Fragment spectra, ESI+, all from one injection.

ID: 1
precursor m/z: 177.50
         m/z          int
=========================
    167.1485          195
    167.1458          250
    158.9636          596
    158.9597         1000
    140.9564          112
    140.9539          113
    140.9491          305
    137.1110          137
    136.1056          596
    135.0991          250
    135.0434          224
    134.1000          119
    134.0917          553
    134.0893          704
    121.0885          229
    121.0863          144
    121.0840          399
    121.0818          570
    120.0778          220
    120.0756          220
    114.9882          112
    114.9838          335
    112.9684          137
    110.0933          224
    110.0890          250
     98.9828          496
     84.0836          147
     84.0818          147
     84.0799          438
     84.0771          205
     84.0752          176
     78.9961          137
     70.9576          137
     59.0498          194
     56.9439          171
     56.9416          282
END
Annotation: Likely inorganic or metal-containing ion. A better scan would help confirm this. Retention time: 0.6 min.

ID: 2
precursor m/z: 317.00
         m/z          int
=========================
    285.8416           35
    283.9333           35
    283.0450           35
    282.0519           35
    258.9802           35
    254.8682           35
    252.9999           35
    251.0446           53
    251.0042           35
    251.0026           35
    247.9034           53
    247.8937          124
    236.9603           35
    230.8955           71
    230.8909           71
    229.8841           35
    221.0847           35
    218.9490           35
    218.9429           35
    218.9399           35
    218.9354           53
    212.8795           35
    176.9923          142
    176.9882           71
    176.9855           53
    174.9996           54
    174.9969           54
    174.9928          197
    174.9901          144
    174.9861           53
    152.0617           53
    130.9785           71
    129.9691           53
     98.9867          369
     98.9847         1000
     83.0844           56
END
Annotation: Likely inorganic or metal-containing ion. Retention time: 0.6 min.

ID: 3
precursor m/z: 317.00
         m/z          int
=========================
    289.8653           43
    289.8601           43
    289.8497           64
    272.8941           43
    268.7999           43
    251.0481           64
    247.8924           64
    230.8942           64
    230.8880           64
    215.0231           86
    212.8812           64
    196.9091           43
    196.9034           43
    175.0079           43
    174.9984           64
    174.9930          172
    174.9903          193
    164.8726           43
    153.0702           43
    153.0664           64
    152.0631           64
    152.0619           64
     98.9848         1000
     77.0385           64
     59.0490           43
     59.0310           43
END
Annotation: Low-mass fragments fit 77.0385 C6H5+. Formula: undetermined. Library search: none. Retention time: 0.7 min.

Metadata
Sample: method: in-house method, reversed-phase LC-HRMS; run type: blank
